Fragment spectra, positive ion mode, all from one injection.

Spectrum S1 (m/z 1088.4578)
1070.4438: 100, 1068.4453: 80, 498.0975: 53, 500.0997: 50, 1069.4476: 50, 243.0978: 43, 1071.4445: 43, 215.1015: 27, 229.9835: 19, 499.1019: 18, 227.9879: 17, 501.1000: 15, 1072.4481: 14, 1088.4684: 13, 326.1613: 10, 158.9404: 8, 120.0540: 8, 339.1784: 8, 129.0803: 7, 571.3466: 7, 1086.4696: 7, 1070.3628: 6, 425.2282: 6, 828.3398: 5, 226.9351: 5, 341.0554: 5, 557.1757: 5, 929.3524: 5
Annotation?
Precursor loses H2O to 1070.4438, HF to 1068.4453. Elutes at 135 s.

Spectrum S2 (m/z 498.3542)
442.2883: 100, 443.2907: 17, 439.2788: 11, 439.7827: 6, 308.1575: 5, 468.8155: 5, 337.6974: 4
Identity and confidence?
Precursor loses C4H8 to 442.2883, C3H9N to 439.2788. Elutes at 270 s.

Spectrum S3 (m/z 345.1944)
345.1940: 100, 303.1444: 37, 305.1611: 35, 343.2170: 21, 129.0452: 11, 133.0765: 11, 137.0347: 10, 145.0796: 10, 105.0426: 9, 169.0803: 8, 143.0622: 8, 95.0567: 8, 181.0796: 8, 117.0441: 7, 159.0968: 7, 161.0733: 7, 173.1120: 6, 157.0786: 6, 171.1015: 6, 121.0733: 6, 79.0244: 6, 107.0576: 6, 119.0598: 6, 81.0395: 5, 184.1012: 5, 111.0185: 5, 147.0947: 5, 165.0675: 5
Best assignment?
Precursor loses C3H6 to 303.1444. Main product ions: 305.1611 C15H21N4O3+, 303.1444 C15H19N4O3+, 137.0347 C6H5N2O2+, 133.0765 C8H9N2+, 129.0452 C8H5N2+, 117.0441 C7H5N2+. Best ion formula, uncertain: C18H25N4O3+. Confidence 0.64. Elutes at 279 s.
Candidates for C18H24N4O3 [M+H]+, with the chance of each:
  CCCn1c(=O)c2nc(C3CC4CC3C3OC43)[nH]c2n(CCC)c1=O, p=0.47
  something else, p=0.53

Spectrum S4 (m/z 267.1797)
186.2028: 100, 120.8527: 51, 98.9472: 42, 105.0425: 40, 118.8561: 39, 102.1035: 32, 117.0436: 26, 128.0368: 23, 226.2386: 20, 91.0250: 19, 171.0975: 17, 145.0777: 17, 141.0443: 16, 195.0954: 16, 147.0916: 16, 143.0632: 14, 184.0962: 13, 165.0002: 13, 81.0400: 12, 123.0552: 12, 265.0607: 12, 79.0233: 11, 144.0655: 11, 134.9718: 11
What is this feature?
Small ions: 102.1035 C4H12N3+. Elutes at 281 s.

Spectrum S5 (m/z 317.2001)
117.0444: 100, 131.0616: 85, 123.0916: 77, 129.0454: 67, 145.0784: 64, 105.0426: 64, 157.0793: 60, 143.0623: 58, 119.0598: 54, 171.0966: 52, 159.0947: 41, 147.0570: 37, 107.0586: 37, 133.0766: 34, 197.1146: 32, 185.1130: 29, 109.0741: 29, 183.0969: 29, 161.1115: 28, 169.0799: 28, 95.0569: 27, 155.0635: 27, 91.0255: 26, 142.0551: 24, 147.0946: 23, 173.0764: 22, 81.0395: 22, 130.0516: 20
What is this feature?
Small ions: 123.0916 C7H11N2+. Elutes at 281 s.

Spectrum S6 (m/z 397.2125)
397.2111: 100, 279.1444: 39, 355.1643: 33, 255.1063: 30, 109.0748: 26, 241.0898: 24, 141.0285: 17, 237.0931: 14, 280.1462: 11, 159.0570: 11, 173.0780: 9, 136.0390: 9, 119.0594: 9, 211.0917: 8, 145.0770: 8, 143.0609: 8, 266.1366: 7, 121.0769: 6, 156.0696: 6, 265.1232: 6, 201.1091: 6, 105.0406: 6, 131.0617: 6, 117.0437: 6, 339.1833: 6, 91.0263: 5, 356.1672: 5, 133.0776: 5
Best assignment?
Precursor loses C3H6 to 355.1643. Small ions: 141.0285 C5H5N2O3+. Elutes at 282 s.

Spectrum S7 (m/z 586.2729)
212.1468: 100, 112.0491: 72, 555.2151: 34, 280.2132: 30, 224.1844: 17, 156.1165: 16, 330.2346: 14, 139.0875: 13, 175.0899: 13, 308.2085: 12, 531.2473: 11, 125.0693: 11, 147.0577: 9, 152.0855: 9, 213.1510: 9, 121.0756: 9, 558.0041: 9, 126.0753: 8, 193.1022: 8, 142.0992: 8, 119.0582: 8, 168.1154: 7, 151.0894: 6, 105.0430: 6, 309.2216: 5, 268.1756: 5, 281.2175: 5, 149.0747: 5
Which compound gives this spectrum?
Small ions: 139.0875 C7H11N2O+, 121.0756 C7H9N2+, 112.0491 C4H6N3O+. Elutes at 291 s.

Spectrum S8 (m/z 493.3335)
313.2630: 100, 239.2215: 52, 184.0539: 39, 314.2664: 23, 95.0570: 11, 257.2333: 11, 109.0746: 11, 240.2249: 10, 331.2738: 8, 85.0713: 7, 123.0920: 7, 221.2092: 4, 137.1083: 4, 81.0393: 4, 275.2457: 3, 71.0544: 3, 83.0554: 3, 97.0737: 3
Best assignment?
Precursor loses C6H12O6 to 313.2630. Small ions: 123.0920 C7H11N2+. Elutes at 297 s.

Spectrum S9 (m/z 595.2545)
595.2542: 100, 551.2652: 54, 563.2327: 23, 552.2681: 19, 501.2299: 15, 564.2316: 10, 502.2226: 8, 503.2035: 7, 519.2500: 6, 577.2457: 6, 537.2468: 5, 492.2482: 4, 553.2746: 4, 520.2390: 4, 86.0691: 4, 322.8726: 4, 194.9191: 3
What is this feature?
Ranked ion formulas (unconfirmed): C34H36N4O4P+, score 0.08. Elutes at 381 s.

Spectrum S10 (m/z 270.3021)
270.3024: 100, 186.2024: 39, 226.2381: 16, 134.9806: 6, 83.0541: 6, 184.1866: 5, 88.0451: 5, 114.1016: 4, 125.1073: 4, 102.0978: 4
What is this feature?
No confident match or formula. Elutes at 676 s.

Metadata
Study organism: Rivulariaceae
Mass spectrometer: maXis
Method: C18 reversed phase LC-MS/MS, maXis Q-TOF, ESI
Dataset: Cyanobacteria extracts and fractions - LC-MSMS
Tags: Rivulariaceae, Cyanobacteria
Accession: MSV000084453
